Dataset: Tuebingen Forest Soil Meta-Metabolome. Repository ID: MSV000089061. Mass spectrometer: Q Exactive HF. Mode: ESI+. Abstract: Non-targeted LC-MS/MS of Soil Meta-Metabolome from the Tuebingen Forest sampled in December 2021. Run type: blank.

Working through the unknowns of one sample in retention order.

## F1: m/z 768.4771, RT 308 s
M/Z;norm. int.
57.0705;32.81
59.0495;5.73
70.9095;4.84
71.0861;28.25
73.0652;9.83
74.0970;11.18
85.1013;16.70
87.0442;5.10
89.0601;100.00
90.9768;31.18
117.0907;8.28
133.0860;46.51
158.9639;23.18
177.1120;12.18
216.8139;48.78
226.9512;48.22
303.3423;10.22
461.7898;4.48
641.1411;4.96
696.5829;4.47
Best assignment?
Ion formula probably C34H74NO15S+. Confidence 0.58.
Fragment ions: 57.0705: C4H9+; 59.0495: C3H7O+; 71.0861: C5H11+; 73.0652: C4H9O+; 85.1013: C6H13+; 87.0442: C4H7O2+; 89.0601: C4H9O2+; 117.0907: C6H13O2+; 133.0860: C6H13O3+; 177.1120: C8H17O4+
Candidates for C34H70O15S [M+NH4]+, with the chance of each: CCCCCCCCCCCCOCCOCCOCCOCCOCCOCCOCCOCCOCCOCCOCCOS(=O)(=O)O: 49%; something else: 51%

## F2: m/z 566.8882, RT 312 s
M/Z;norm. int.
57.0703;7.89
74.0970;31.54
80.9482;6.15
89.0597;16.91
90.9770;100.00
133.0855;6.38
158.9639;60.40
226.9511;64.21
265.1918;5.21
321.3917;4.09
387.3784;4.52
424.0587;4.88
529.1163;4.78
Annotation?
Reads as inorganic or metal-containing ion. Confidence 0.80.

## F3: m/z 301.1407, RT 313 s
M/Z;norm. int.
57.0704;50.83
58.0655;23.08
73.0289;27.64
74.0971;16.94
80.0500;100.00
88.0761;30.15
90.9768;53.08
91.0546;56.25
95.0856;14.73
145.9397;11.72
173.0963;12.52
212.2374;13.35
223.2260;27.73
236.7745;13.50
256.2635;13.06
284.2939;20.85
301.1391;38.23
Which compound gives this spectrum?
By mass alone: 95.0856 C7H11+, 91.0546 C7H7+, 88.0761 C4H10NO+, 80.0500 C5H6N+, 73.0289 C3H5O2+, 58.0655 C3H8N+, 57.0704 C4H9+. Formula: undetermined. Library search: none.

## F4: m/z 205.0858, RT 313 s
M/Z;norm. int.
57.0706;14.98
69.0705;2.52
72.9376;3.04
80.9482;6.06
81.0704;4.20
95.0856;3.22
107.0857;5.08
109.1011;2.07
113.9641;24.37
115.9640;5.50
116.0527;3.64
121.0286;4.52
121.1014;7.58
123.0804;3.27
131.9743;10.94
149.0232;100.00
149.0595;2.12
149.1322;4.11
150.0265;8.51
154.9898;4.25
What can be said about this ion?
Likely Monobutyl phthalate, CCCCOC(=O)c1ccccc1C(=O)O (C12H14O4, [M+H-H2O]+). Class: Benzene and substituted derivatives. Confidence 0.72.
Fragment ions: 57.0706: C4H9+ (*CCCC); 81.0704: C6H9+ (C6H4O3 lost); 107.0857: C8H11+ (C4H2O3 lost); 121.0286: C7H5O2+ (*c1ccccc1C(=O)O); 121.1014: C9H13+ (C3O3 lost); 149.0232: C8H5O3+ (*C(=O)c1ccccc1C(=O)O)
Candidates for C12H14O4 [M+H-H2O]+, with the chance of each: Monobutyl phthalate, CCCCOC(=O)c1ccccc1C(=O)O: 72%; something else: 28%

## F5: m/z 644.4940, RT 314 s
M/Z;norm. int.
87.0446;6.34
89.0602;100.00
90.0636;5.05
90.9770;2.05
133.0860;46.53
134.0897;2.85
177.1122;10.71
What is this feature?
Likely formula C32H66O11 ([M+NH4]+, ion C32H70NO11+). Class: Organooxygen compounds. Confidence 0.88.
Fragment ions: 87.0446: C4H7O2+; 89.0602: C4H9O2+; 133.0860: C6H13O3+; 177.1122: C8H17O4+
Candidates for C32H66O11 [M+NH4]+, with the chance of each: CCCCCCCCCCCCOCCOCCOCCOCCOCCOCCOCCOCCOCCOCCO: 37%; CC(C)CC(C)CC(CC(C)C)OCCOCCOCCOCCOCCOCCOCCOCCOCCOCCO: 6%; CCCCCCCCCCC(C)OCCOCCOCCOCCOCCOCCOCCOCCOCCOCCO (in silico): 4%; something else: 53%

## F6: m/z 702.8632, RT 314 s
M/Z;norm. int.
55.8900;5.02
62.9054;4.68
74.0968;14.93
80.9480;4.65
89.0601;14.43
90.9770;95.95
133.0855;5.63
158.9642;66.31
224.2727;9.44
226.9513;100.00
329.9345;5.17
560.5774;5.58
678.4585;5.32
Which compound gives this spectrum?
By mass alone: 89.0601 C4H9O2+, 74.0968 C4H12N+. Formula: undetermined. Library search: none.

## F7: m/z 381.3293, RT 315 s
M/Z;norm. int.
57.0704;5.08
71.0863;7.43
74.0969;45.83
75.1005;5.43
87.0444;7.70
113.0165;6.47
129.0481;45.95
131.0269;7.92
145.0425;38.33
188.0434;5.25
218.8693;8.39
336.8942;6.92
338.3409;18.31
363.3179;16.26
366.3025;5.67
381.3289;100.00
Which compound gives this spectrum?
By mass alone: 87.0444 C4H7O2+, 74.0969 C4H12N+, 57.0704 C4H9+. Formula: undetermined. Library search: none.

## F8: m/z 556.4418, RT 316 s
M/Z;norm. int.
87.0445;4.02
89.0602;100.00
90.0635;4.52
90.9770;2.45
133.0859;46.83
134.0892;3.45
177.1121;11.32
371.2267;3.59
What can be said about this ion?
[M+NH4]+ of C28H58O9; probably Octaethylene glycol monododecyl ether, CCCCCCCCCCCCOCCOCCOCCOCCOCCOCCOCCOCCO or a near isomer. Class: Organooxygen compounds. Confidence 0.73.
Fragment ions: 87.0445: C4H7O2+; 89.0602: C4H9O2+; 133.0859: C6H13O3+; 177.1121: C8H17O4+
Candidates for C28H58O9 [M+NH4]+, with the chance of each: Octaethylene glycol monododecyl ether, CCCCCCCCCCCCOCCOCCOCCOCCOCCOCCOCCOCCO: 73%; something else: 27%

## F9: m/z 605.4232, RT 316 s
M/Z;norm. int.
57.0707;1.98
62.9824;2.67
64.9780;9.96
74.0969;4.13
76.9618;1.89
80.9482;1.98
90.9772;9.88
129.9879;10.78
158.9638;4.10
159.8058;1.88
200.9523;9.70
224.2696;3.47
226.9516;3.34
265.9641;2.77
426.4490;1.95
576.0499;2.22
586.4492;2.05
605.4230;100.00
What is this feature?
Ion formula C30H62NaO10+; adduct and structure open. This ion alone may not settle the call.

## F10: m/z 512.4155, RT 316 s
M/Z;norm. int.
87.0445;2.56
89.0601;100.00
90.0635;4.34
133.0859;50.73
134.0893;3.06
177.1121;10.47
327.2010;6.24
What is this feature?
Tentatively Dodecylheptaglycol, CCCCCCCCCCCCOCCOCCOCCOCCOCCOCCOCCO or a related isomer (C26H54O8, [M+NH4]+). Confidence 0.56.
Fragment ions: 89.0601: C4H9O2+; 133.0859: C6H13O3+; 177.1121: C8H17O4+; 327.2010: C14H31O8+ (C12H27N lost)
Candidates for C26H54O8 [M+NH4]+, with the chance of each: Dodecylheptaglycol, CCCCCCCCCCCCOCCOCCOCCOCCOCCOCCOCCO: 56%; something else: 44%

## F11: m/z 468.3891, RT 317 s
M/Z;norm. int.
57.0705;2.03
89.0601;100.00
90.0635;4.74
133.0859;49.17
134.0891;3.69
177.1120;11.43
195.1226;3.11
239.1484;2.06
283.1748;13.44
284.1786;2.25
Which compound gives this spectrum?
Likely formula C24H50O7 ([M+NH4]+, ion C24H54NO7+). Class: Organooxygen compounds. Confidence 0.89.
Fragment ions: 283.1748: C12H27O7+ (C12H27N lost)
Candidates for C24H50O7 [M+NH4]+, with the chance of each: Hexaethylene glycol monododecyl ether, CCCCCCCCCCCCOCCOCCOCCOCCOCCOCCO: 15%; CCCCCCCCCCC(C)OCCOCCOCCOCCOCCOCCO (in silico): 5%; CCCCCCCC(CCCC)OCCOCCOCCOCCOCCOCCO: 4%; something else: 76%

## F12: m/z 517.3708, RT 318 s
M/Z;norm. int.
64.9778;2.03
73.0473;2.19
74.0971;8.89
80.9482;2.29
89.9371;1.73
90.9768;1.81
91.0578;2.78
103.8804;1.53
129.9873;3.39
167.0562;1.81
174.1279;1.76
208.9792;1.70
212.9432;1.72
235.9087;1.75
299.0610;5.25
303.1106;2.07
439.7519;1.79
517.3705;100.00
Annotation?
Ion formula C26H54NaO8+; adduct and structure open. This ion alone may not settle the call.

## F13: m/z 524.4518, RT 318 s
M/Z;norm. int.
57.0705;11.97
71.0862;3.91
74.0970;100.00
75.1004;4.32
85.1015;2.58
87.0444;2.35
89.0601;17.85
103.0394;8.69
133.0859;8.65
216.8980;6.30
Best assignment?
By mass alone: 133.0859 C6H13O3+, 103.0394 C4H7O3+, 89.0601 C4H9O2+, 74.0970 C4H12N+. Formula: undetermined. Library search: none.

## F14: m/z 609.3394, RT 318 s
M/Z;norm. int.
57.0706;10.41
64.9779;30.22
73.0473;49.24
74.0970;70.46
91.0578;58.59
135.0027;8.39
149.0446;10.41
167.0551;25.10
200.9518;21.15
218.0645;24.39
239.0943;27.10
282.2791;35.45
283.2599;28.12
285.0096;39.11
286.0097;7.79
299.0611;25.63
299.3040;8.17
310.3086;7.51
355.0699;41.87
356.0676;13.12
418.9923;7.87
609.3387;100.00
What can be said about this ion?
By mass alone: 149.0446 C5H9O5+, 74.0970 C4H12N+. Formula: undetermined. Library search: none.

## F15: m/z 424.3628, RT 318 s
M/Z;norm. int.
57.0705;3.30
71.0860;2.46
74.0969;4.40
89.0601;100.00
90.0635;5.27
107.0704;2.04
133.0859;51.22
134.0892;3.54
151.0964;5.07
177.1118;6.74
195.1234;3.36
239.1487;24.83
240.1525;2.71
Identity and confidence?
[M+NH4]+ of C22H46O6; probably Laureth-5, CCCCCCCCCCCCOCCOCCOCCOCCOCCO or a near isomer. Class: Organooxygen compounds. Confidence 0.78.
Fragment ions: 151.0964: C6H15O4+; 239.1487: C10H23O6+ (C12H27N lost)
Candidates for C22H46O6 [M+NH4]+, with the chance of each: Laureth-5, CCCCCCCCCCCCOCCOCCOCCOCCOCCO: 49%; CCCCCCCCCCC(C)OCCOCCOCCOCCOCCO: 17%; CCCCCCCCCC(CC)OCCOCCOCCOCCOCCO: 9%; CCCCCCCC(CCCC)OCCOCCOCCOCCOCCO: 4%; something else: 21%

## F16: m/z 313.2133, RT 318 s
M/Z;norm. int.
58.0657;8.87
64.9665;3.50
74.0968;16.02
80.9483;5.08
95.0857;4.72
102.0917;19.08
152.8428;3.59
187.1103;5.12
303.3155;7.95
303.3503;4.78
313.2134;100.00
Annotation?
By mass alone: 102.0917 C5H12NO+, 95.0857 C7H11+, 74.0968 C4H12N+, 58.0657 C3H8N+. Formula: undetermined. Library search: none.

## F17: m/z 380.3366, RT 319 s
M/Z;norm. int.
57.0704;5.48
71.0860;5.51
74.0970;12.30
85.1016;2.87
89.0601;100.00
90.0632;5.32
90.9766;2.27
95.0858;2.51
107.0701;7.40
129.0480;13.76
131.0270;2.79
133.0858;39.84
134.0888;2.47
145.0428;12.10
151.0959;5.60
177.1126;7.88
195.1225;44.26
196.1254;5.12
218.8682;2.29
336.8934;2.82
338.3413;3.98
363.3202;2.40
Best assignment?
Tentatively 3,6,9,12-Tetraoxatetracosan-1-ol, CCCCCCCCCCCCOCCOCCOCCOCCO or a related isomer (C20H42O5, [M+NH4]+). Class: Organooxygen compounds. Confidence 0.67.
Fragment ions: 57.0704: C4H9+; 71.0860: C5H11+; 107.0701: C4H11O3+; 151.0959: C6H15O4+; 195.1225: C8H19O5+ (C12H27N lost)
Candidates for C20H42O5 [M+NH4]+, with the chance of each: 3,6,9,12-Tetraoxatetracosan-1-ol, CCCCCCCCCCCCOCCOCCOCCOCCO: 67%; 2-[2-[2-(2-dodecan-2-yloxyethoxy)ethoxy]ethoxy]ethanol, CCCCCCCCCCC(C)OCCOCCOCCOCCO: 9%; 2-[2-[2-(2-dodecan-3-yloxyethoxy)ethoxy]ethoxy]ethanol, CCCCCCCCCC(CC)OCCOCCOCCOCCO: 6%; something else: 18%

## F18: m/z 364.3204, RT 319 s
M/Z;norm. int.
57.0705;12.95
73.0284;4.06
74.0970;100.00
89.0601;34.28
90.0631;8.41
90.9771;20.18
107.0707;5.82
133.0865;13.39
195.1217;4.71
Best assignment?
Ion formula probably C23H42NO2+. Confidence 0.84.
Fragment ions: 57.0705: C4H9+; 73.0284: C3H5O2+; 74.0970: C4H12N+

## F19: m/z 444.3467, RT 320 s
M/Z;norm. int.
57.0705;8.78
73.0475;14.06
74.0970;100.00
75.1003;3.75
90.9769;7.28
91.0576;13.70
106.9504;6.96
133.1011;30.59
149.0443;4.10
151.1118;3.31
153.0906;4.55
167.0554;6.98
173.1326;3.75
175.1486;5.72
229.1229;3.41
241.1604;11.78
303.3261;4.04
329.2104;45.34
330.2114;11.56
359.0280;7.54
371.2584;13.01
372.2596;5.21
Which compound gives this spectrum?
Likely formula C28H45NO3 ([M+H]+, ion C28H46NO3+). Confidence 0.78.
Fragment ions: 57.0705: C4H9+; 74.0970: C4H12N+; 133.1011: C10H13+; 153.0906: C9H13O2+; 175.1486: C13H19+; 371.2584: C24H35O3+ (C4H11N lost)
Candidates for C28H45NO3 [M+H]+, with the chance of each: CC(C)CNC(=O)CCC(C)C1CCC2C3C(=O)CC4CC(=O)CCC4(C)C3CCC12C (in silico): 15%; CC1CC2NC(=O)C=CC2(C)C2CCC3(C)C(C(C)CCC(=O)OC(C)(C)C)CCC3C12: 3%; something else: 82%

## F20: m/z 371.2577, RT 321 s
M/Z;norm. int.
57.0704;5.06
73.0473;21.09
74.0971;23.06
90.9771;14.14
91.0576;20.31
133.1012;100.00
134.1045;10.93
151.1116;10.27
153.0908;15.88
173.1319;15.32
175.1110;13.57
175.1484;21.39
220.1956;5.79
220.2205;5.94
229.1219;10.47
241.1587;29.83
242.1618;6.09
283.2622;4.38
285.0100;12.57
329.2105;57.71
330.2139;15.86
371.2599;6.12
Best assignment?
Neutral losses: C3H6 to 329.2105. By mass alone: 151.1116 C10H15O+, 133.1012 C10H13+, 57.0704 C4H9+. Formula: undetermined. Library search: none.

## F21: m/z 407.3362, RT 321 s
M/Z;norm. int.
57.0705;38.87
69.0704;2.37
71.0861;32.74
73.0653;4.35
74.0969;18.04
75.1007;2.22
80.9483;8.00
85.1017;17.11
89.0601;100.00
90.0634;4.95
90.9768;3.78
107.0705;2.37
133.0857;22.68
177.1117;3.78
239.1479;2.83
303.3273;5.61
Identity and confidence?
[M+H]+ of C22H46O6; probably Laureth-5, CCCCCCCCCCCCOCCOCCOCCOCCOCCO or a near isomer. Class: Organooxygen compounds. Confidence 0.87.
Fragment ions: 57.0705: C4H9+; 71.0861: C5H11+; 73.0653: C4H9O+; 85.1017: C6H13+
Candidates for C22H46O6 [M+H]+, with the chance of each: Laureth-5, CCCCCCCCCCCCOCCOCCOCCOCCOCCO: 87%; something else: 13%

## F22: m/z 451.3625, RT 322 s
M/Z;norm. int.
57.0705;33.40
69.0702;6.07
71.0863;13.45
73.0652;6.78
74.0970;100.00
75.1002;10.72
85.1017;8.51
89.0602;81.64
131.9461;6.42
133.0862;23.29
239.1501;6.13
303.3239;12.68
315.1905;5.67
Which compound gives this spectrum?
Ion formula C24H51O7+; adduct and structure open. Class: Organooxygen compounds. Confidence 0.98.
Fragment ions: 57.0705: C4H9+; 69.0702: C5H9+; 71.0863: C5H11+; 73.0652: C4H9O+; 85.1017: C6H13+; 239.1501: C10H23O6+
